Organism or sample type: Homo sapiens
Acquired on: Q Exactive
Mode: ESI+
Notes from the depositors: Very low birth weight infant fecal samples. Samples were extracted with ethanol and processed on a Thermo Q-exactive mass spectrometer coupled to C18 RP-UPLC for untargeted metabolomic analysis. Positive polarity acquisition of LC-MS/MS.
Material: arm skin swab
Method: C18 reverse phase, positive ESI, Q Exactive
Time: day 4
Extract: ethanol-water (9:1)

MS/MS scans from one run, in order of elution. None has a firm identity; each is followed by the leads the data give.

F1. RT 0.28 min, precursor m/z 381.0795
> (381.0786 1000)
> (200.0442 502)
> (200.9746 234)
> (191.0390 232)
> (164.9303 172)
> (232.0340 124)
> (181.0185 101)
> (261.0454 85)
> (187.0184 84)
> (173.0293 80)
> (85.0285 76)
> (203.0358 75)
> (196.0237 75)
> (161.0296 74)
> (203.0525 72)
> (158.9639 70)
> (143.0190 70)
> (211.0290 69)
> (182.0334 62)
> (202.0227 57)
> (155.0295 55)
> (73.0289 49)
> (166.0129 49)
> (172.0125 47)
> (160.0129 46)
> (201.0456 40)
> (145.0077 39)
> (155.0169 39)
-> Ion formula probably C15H18NaO10+. A better scan would help confirm this.

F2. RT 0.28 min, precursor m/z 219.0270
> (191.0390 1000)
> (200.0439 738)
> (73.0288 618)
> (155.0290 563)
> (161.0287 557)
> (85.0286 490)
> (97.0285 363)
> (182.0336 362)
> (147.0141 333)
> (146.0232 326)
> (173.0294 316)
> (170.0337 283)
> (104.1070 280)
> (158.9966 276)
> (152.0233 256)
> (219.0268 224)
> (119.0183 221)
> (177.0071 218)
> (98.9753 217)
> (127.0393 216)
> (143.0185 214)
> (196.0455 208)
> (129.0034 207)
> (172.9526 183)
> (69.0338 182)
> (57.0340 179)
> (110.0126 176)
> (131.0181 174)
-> Ion formula probably C6H12KO6+. A better scan would help confirm this. Much of the strong signal is not assigned to this ion.

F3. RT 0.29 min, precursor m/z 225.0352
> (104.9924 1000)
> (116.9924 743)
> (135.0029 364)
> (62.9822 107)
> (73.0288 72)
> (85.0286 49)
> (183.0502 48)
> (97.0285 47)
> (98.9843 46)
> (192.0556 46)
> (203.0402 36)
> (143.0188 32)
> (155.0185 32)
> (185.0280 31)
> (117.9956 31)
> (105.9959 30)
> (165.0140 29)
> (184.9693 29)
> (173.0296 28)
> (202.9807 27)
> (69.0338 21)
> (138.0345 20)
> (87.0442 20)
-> Mass differences fit C6H10O5 to 62.9822.

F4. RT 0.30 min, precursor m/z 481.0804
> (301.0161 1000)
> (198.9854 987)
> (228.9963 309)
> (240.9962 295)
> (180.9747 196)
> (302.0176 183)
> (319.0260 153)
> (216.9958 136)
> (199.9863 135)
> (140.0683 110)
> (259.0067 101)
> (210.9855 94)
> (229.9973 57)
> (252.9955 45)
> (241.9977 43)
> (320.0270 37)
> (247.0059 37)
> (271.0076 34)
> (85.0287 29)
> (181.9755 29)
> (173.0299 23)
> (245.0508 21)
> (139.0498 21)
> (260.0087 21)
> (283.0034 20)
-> Mass differences fit C6H10O5 to 319.0260, C6H12O6 to 301.0161.

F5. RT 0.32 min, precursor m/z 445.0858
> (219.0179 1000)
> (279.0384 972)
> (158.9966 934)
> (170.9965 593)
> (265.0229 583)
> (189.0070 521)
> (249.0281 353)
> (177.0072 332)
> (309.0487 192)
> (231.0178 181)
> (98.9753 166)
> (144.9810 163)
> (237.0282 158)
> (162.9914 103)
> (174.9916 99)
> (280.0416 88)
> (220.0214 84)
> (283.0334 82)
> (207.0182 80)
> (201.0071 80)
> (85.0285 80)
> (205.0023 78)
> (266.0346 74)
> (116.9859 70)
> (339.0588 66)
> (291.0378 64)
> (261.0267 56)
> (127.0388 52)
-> Mass differences fit C6H12O6 to 265.0229. Fragments with one fitting formula: 85.0285 C4H5O2+. Tentative formulas, best first: C11H27O14P2+ (score 0.09, explains 100%).

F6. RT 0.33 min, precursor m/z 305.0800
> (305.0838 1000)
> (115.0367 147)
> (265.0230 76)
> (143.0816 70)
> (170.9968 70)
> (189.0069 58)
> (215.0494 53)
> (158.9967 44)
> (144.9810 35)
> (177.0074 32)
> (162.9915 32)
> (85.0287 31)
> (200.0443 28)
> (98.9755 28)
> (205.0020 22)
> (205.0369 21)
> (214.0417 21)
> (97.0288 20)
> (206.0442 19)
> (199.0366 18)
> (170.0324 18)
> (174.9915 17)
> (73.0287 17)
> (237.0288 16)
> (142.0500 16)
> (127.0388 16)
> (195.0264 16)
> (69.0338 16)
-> Fragments with one fitting formula: 143.0816 C6H11N2O2+, 142.0500 C6H8NO3+, 97.0288 C5H5O2+, 85.0287 C4H5O2+, 73.0287 C3H5O2+, 69.0338 C4H5O+.

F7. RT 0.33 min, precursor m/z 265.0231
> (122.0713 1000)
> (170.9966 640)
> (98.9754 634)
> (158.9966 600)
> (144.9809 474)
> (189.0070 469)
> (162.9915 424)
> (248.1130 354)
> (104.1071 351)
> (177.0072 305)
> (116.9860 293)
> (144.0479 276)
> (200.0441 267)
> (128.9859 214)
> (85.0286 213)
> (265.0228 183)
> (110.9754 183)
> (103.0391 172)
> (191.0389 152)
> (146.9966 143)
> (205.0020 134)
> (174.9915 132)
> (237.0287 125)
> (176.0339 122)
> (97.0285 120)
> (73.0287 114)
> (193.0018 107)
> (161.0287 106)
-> Likely calcium adduct ion: CaC7H13O8+. (p = 0.97)

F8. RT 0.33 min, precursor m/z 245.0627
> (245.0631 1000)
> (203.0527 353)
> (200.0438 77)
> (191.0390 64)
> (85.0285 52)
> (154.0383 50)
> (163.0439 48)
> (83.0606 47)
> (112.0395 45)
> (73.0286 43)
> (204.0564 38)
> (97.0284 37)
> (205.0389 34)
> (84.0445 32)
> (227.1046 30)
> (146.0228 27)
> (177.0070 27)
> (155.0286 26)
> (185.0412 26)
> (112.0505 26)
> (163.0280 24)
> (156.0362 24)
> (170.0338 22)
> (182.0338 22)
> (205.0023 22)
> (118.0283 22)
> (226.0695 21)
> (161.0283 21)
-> C8H14NaO7+; most likely C8H14O7 as [M+Na]+. No structure assigned. A better scan would help confirm this. (p = 0.78).
Peaks: 73.0286: C3H5O2+; 85.0285: C4H5O2+; 97.0284: C5H5O2+; 185.0412: C6H10NaO5+ (C2H4O2 lost); 203.0527: C6H12NaO6+ (C2H2O lost); 245.0631: precursor
